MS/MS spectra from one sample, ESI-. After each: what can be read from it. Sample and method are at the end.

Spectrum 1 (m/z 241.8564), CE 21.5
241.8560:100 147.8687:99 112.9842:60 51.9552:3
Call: Likely inorganic or metal-containing ion. This scan alone may not settle the call. RT = 1714 s

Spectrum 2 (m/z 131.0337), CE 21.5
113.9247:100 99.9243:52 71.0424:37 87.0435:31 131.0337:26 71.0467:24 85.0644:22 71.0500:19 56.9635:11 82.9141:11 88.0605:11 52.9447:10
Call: Precursor loses CO2 to 87.0435. The spectrum may be mixed. RT = 1715 s

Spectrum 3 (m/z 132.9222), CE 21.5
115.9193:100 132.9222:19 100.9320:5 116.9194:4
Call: Likely inorganic or metal-containing ion. This scan alone may not settle the call. RT = 1716 s

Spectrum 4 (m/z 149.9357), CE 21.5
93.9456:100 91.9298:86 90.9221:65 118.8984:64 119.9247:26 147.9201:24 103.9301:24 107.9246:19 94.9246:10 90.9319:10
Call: Likely inorganic or metal-containing ion. RT = 1716 s

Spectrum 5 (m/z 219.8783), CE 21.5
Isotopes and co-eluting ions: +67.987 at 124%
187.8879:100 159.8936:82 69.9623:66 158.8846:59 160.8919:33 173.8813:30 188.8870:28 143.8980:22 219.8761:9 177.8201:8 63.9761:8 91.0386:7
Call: Likely inorganic or metal-containing ion. RT = 1716 s

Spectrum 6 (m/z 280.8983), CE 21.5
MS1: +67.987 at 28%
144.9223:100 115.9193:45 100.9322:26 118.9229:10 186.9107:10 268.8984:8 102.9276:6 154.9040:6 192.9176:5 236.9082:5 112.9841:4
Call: Likely inorganic or metal-containing ion. RT = 1714 s

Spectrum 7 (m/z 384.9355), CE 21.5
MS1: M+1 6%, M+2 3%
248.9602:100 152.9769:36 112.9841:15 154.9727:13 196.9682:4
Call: Likely inorganic or metal-containing ion. RT = 1713 s

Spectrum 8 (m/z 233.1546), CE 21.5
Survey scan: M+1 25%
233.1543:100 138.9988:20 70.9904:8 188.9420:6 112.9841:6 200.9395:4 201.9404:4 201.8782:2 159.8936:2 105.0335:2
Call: Tentative composition C15H21O2-. This ion alone may not settle the call. RT = 1715 s

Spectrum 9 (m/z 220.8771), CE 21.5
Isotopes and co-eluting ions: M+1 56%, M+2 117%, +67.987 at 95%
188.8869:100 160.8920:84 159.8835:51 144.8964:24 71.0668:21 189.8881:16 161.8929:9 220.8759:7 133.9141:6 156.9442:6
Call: Likely inorganic or metal-containing ion. RT = 1716 s

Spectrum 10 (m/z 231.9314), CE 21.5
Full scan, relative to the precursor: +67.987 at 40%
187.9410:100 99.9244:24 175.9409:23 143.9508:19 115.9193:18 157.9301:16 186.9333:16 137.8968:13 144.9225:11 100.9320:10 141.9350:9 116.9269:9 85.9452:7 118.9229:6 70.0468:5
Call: Likely inorganic or metal-containing ion. RT = 1713 s

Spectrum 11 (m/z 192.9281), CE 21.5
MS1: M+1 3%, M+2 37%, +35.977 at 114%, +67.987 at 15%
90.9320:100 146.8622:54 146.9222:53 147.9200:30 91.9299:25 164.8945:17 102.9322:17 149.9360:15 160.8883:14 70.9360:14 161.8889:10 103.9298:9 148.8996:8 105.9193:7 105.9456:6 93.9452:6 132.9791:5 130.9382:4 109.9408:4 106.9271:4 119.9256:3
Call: Likely inorganic or metal-containing ion. RT = 1714 s

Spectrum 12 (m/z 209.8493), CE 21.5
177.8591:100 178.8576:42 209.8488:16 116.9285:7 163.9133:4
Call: Likely inorganic or metal-containing ion. This scan alone may not settle the call. RT = 1716 s

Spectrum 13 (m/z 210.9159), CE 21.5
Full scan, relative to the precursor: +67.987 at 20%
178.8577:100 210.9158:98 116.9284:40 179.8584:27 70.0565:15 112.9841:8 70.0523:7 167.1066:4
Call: Likely inorganic or metal-containing ion. RT = 1713 s

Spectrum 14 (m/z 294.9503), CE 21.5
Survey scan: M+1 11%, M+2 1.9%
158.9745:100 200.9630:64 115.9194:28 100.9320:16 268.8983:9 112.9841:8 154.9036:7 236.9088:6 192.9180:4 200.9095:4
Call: Likely inorganic or metal-containing ion. RT = 1714 s

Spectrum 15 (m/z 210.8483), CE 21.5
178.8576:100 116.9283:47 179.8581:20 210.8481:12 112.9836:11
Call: Likely inorganic or metal-containing ion. The spectrum may be mixed. RT = 1715 s

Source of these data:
Species: Solanum lycopersicum
Acquired on: Thermo Q Exactive Plus Orbitrap
Treatment: control (no waterlogging)
Extract: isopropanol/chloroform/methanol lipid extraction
Method: C30 reversed phase, negative mode
Strain: Moneymaker
Material: roots
Data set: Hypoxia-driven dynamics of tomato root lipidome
